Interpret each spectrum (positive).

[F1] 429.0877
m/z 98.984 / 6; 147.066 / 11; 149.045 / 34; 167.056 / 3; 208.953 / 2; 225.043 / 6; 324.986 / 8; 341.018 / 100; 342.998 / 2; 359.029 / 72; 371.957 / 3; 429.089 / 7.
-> Likely siloxane background ion. (p = 0.95). Retention time: 1733 s.

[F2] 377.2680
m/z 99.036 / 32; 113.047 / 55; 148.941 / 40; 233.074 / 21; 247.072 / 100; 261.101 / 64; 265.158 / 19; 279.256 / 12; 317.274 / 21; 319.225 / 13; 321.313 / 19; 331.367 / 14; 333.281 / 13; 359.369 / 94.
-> Best ion formula, uncertain: C23H37O4+. This scan alone may not settle the call. Some main peaks are unassigned, so the spectrum may be mixed. Retention time: 1729 s.

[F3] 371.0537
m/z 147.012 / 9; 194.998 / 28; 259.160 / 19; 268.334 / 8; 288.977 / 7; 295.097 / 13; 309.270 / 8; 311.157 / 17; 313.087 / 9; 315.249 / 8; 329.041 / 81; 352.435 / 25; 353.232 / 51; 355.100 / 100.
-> Likely metal adduct ion. This scan alone may not settle the call. (p = 0.73). Retention time: 1744 s.

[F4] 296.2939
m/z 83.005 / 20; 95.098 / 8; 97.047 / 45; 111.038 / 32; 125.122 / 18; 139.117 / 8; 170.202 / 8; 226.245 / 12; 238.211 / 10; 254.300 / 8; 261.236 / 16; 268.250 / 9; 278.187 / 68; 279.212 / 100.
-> Ion formula C19H38NO+; adduct and structure open. This scan alone may not settle the call. Some main peaks are unassigned, so the spectrum may be mixed. Retention time: 1748 s.

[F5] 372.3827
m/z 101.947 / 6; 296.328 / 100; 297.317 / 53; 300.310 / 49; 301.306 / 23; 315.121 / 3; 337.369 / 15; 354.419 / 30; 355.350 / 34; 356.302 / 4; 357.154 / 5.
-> Ion formula C23H50NO2+; adduct and structure open. This scan alone may not settle the call. Retention time: 1733 s.

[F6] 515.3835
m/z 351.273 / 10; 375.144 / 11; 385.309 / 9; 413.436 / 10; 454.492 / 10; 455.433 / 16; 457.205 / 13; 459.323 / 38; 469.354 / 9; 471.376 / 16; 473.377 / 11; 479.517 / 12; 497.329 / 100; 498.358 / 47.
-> Losses from the precursor: NH3 to 498.358, C4H8 to 459.323. Retention time: 1755 s.

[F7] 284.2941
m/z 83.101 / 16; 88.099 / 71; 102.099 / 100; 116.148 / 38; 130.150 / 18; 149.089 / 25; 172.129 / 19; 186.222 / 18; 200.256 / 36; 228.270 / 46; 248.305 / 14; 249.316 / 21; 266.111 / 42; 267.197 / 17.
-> Best ion formula, uncertain: C18H38NO+. Retention time: 1758 s.

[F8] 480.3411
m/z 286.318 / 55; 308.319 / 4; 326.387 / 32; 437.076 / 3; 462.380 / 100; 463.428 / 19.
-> Ion formula C24H51NO6P+; adduct and structure open. This scan alone may not settle the call. Some main peaks are unassigned, so the spectrum may be mixed. Retention time: 1774 s.

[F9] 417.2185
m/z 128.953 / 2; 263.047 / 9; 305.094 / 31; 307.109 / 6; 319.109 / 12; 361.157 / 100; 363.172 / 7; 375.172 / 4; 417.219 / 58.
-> Ranked ion formulas (unconfirmed): C24H34O4P+ (score 0.11, explains 95%). Losses from the precursor: C4H8 to 361.157. Retention time: 1727 s.

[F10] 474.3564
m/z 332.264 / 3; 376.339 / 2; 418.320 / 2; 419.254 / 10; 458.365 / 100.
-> Best ion formula, uncertain: C29H48NO4+. This scan alone may not settle the call. Retention time: 1765 s.

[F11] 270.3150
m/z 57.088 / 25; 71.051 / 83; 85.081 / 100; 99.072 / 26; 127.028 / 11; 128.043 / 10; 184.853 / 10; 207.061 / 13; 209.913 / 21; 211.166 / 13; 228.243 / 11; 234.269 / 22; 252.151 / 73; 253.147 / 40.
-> Best ion formula, uncertain: C18H40N+. Some main peaks are unassigned, so the spectrum may be mixed. Retention time: 1752 s.

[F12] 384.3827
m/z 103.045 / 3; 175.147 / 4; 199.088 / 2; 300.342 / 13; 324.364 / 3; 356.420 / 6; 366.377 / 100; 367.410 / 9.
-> Best ion formula, uncertain: C24H50NO2+. This scan alone may not settle the call. Retention time: 1726 s.

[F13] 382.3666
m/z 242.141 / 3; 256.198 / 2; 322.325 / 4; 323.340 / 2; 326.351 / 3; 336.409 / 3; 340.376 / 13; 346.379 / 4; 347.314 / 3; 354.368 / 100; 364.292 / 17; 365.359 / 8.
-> Best ion formula, uncertain: C24H48NO2+. Retention time: 1757 s.

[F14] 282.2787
m/z 95.085 / 3 (C7H11+); 97.101 / 5 (C7H13+); 111.117 / 4 (C8H15+); 114.091 / 4 (C6H12NO+); 121.101 / 2 (C9H13+); 128.107 / 4 (C7H14NO+); 135.117 / 5 (C10H15+); 142.123 / 3 (C8H16NO+); 149.133 / 5 (C11H17+); 163.148 / 3; 170.154 / 2 (C10H20NO+); 247.242 / 21 (C18H31+); 265.253 / 22 (C18H33O+); 282.279 / 100 (C18H36NO+ precursor).
-> Tentatively the lipid FA 18:1 amide (C18H35NO, [M+H]+). (p = 0.56). Retention time: 1761 s.

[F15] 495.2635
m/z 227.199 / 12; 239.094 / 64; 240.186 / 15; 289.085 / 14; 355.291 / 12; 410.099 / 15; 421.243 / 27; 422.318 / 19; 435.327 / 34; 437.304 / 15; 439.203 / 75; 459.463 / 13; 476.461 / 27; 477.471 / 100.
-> Best ion formula, uncertain: C28H41NaO4P+. This ion alone may not settle the call. Retention time: 1730 s.

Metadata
Organism or sample type: Homo sapiens
Instrument: LTQ Orbitrap Velos
Method: lipidomics, positive mode
Time: 0 hours
Material: Calu-3 2B4 cells
Treatment: icMERS-CoV infection
Dataset: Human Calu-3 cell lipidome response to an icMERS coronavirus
